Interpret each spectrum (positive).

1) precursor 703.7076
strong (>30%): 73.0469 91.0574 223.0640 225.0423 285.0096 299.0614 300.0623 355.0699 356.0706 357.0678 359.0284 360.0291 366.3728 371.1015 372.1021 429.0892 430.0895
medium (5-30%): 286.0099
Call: No confident formula. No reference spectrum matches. Elutes at 90 s.

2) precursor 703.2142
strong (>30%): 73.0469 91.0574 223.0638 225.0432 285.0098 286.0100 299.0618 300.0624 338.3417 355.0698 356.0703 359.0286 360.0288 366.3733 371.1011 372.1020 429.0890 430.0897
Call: No confident formula. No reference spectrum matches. Elutes at 90 s.

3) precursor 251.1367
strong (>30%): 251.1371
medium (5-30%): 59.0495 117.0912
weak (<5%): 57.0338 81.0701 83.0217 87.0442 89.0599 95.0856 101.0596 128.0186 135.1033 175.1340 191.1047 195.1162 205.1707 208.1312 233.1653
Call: Fragments with one fitting formula: 117.0912 C6H13O2+, 89.0599 C4H9O2+, 59.0495 C3H7O+, 57.0338 C3H5O+. Ranked ion formulas (unconfirmed): C11H20N2NaO3+, score 0.09. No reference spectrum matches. Elutes at 91 s.

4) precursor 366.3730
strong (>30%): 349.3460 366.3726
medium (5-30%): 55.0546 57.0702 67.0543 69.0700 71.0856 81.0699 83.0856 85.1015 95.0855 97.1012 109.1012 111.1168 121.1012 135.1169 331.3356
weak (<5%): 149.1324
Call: Composition C24H48NO+; not identified further. Likely class: Fatty Acyls. This scan alone may not settle the call. Estimated probability 0.94. Elutes at 93 s.
Annotated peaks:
- m/z 366.3726 C24H48NO+ (precursor)
- m/z 349.3460 C24H45O+ (loss of NH3)
- m/z 331.3356 C24H43+ (loss of H2O + NH3)
- m/z 149.1324 C11H17+
- m/z 135.1169 C10H15+
- m/z 121.1012 C9H13+
- m/z 111.1168 C8H15+
- m/z 109.1012 C8H13+
- m/z 97.1012 C7H13+
- m/z 95.0855 C7H11+
- m/z 85.1015 C6H13+
- m/z 83.0856 C6H11+
- m/z 81.0699 C6H9+
- m/z 71.0856 C5H11+
- m/z 69.0700 C5H9+
- m/z 67.0543 C5H7+
- m/z 57.0702 C4H9+
- m/z 55.0546 C4H7+

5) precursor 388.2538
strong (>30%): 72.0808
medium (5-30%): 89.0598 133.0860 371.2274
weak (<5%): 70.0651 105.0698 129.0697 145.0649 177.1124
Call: Precursor loses NH3 to 371.2274. Fragments with one fitting formula: 133.0860 C6H13O3+, 89.0598 C4H9O2+, 72.0808 C4H10N+. Often a marker: 89.0598 (polyethylene glycol unit); isomers are possible. No confident formula. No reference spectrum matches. Elutes at 93 s.

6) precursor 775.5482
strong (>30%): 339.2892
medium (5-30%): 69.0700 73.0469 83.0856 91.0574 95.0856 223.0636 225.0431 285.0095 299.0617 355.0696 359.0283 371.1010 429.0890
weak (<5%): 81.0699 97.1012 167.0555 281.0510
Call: C42H80O10P+; most likely C42H79O10P as [M+H]+. No structure assigned. Elutes at 93 s.

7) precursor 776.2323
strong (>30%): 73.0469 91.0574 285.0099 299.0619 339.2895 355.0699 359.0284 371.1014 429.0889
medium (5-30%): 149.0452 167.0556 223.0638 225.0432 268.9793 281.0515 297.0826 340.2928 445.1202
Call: No confident formula. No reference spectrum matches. Elutes at 94 s.

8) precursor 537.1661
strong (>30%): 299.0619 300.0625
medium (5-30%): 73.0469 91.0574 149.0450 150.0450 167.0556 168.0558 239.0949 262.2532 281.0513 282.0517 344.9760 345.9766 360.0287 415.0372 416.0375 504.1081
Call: Fragments with one fitting formula: 168.0558 C10H6N3+, 149.0450 C5H9O5+. No confident formula. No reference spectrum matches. Elutes at 108 s.

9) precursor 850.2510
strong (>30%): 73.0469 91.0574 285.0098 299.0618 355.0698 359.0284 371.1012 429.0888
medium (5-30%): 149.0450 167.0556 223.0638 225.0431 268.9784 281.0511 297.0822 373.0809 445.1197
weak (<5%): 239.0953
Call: Likely siloxane background ion. Estimated probability 0.95. Elutes at 110 s.

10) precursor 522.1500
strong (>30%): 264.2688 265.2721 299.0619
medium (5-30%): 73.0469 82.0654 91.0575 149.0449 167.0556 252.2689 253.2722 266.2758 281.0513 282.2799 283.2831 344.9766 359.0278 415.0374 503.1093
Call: Fragments with one fitting formula: 149.0449 C5H9O5+, 82.0654 C5H8N+. No confident formula. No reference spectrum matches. Elutes at 112 s.

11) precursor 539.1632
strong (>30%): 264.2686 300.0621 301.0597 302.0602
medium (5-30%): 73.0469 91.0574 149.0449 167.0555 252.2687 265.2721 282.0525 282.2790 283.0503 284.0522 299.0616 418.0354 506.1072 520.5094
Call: Fragments with one fitting formula: 149.0449 C5H9O5+. No confident formula. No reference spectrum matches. Elutes at 112 s.

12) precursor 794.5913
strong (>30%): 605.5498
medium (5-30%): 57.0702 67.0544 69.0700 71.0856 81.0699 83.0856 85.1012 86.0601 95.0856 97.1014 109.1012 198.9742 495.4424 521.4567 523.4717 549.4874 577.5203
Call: Ion formula probably C42H85NO10P+. Estimated probability 0.77. Elutes at 114 s.
Annotated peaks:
- m/z 605.5498 C39H73O4+
- m/z 577.5203 C37H69O4+
- m/z 549.4874 C35H65O4+
- m/z 523.4717 C33H63O4+
- m/z 521.4567 C33H61O4+
- m/z 495.4424 C31H59O4+
- m/z 109.1012 C8H13+
- m/z 97.1014 C7H13+
- m/z 95.0856 C7H11+
- m/z 85.1012 C6H13+
- m/z 83.0856 C6H11+
- m/z 81.0699 C6H9+
- m/z 71.0856 C5H11+
- m/z 69.0700 C5H9+
- m/z 67.0544 C5H7+
- m/z 57.0702 C4H9+

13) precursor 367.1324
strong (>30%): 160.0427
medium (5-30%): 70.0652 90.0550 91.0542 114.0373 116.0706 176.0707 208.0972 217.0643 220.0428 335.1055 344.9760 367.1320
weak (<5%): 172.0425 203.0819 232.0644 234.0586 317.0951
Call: Likely COC(=O)C(NC(=O)Cc1ccccc1)C1NC(C(=O)O)C(C)(C)S1 (C17H22N2O5S, [M+H]+). Likely class: Carboxylic acids and derivatives. Estimated probability 0.72. Elutes at 114 s.
Annotated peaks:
- m/z 367.1320 C17H23N2O5S+ (precursor)
- m/z 335.1055 C16H19N2O4S+ (loss of CH4O)
- m/z 234.0586 C12H12NO2S+
- m/z 232.0644 C9H14NO4S+ (*C(C(=O)OC)C1NC(C(=O)O)C(C)(C)S1)
- m/z 220.0428 C11H10NO2S+
- m/z 208.0972 C11H14NO3+ (*C(NC(=O)Cc1ccccc1)C(=O)OC)
- m/z 176.0707 C10H10NO2+
- m/z 160.0427 C6H10NO2S+ (*C1NC(C(=O)O)C(C)(C)S1)
- m/z 116.0706 C5H10NO2+
- m/z 114.0373 C5H8NS+
- m/z 91.0542 C7H7+ benzyl/tropylium
- m/z 90.0550 C3H8NO2+
- m/z 70.0652 C4H8N+
Ranked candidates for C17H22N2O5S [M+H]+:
- 72% COC(=O)C(NC(=O)Cc1ccccc1)C1NC(C(=O)O)C(C)(C)S1
- 28% none of these

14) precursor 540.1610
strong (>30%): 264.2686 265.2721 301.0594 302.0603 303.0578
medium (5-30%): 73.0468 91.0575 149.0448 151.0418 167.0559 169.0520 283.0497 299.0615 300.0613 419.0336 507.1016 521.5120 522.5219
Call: Fragments with one fitting formula: 149.0448 C5H9O5+. No confident formula. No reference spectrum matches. Elutes at 119 s.

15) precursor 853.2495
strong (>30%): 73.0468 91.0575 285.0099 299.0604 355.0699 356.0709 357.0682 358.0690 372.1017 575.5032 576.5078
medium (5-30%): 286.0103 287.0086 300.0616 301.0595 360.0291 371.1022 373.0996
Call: No confident formula. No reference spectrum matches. Elutes at 123 s.

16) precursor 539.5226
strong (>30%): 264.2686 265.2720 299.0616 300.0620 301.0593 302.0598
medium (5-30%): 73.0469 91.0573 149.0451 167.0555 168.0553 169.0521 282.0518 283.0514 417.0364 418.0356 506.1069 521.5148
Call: Composition C34H68NO3+; not identified further. What was isolated is the M+1 isotope of that ion. Elutes at 126 s.

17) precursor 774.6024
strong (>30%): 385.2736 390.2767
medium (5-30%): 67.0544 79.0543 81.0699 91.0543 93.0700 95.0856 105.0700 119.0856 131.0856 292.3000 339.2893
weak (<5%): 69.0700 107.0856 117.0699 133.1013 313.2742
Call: Fragments with one fitting formula: 131.0856 C10H11+, 119.0856 C9H11+, 105.0700 C8H9+, 95.0856 C7H11+, 93.0700 C7H9+, 91.0543 C7H7+, 81.0699 C6H9+, 79.0543 C6H7+, 67.0544 C5H7+. No confident formula. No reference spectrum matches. Elutes at 136 s.

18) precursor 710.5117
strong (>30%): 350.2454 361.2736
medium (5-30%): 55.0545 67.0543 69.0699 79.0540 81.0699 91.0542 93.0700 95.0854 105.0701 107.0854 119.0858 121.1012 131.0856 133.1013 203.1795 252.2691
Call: Ion formula probably C40H73NO7P+. Elutes at 136 s.
Annotated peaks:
- m/z 361.2736 C23H37O3+
- m/z 350.2454 C17H37NO4P+
- m/z 252.2691 C17H34N+
- m/z 203.1795 C15H23+
- m/z 133.1013 C10H13+
- m/z 131.0856 C10H11+
- m/z 121.1012 C9H13+
- m/z 119.0858 C9H11+
- m/z 107.0854 C8H11+
- m/z 105.0701 C8H9+
- m/z 95.0854 C7H11+
- m/z 93.0700 C7H9+
- m/z 91.0542 C7H7+
- m/z 81.0699 C6H9+
- m/z 79.0540 C6H7+
- m/z 69.0699 C5H9+
- m/z 67.0543 C5H7+
- m/z 55.0545 C4H7+

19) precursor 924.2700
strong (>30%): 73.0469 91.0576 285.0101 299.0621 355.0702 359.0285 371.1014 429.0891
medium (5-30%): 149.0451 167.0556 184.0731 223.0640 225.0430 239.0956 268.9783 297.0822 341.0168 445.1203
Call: Likely siloxane background ion. Estimated probability 0.95. Elutes at 147 s.

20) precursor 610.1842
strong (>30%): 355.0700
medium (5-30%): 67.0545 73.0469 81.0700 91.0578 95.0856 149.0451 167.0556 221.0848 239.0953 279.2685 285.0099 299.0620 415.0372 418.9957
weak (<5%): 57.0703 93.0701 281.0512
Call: Likely siloxane background ion. Estimated probability 0.95. Elutes at 149 s.

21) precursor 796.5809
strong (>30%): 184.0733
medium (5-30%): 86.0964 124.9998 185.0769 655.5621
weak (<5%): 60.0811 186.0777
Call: Precursor loses C2H8NO4P to 655.5621. Fragments with one fitting formula: 86.0964 C5H12N+. No confident formula. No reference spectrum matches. Elutes at 168 s.

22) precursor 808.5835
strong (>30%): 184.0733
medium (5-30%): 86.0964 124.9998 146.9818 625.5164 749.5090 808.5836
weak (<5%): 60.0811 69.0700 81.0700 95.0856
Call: Ion formula probably C44H84NNaO8P+. Estimated probability 0.52. Elutes at 197 s.
Annotated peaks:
- m/z 808.5836 C44H84NNaO8P+ (precursor)
- m/z 749.5090 C41H75NaO8P+ (loss of C3H9N)
- m/z 146.9818 C2H5NaO4P+
- m/z 86.0964 C5H12N+

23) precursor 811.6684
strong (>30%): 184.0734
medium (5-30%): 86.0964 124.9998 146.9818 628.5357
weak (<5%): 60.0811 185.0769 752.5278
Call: Probably SM 42:3;O2, C47H91N2O6P, as [M+H]+. Estimated probability 0.76. Elutes at 237 s.
Annotated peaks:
- m/z 184.0734 C5H15NO4P+
- m/z 124.9998 C2H6O4P+
- m/z 86.0964 C5H12N+

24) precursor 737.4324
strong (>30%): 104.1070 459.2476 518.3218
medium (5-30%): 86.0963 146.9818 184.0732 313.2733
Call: Fragments with one fitting formula: 104.1070 C5H14NO+, 86.0963 C5H12N+. Often a marker: 104.1070 (choline); isomers are possible. No confident formula. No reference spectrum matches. Elutes at 269 s.

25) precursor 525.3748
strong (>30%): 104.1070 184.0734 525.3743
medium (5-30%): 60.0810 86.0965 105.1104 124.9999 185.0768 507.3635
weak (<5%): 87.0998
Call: Composition C26H55NO7P+; not identified further. Likely class: Glycerophospholipids. What was isolated is the M+1 isotope of that ion. Estimated probability 0.98. Elutes at 272 s.

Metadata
Mass spectrometer: Q Exactive HF
Preparation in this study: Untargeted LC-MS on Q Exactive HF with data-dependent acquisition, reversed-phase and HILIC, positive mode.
Study design: Study of how the MYC co-factor Host Cell Factor-1 contributes to MYC-driven gene expression in a B cell lymphoma model using loss and gain of function.
Run type: pooled QC
Method: HILIC, positive mode, DDA
Study: Metabolomics Workbench ST001429 - GNPS MYC regulates ribosome biogenesis and mitochondrial gene expression programs through its interaction with Host Cell Factor-1
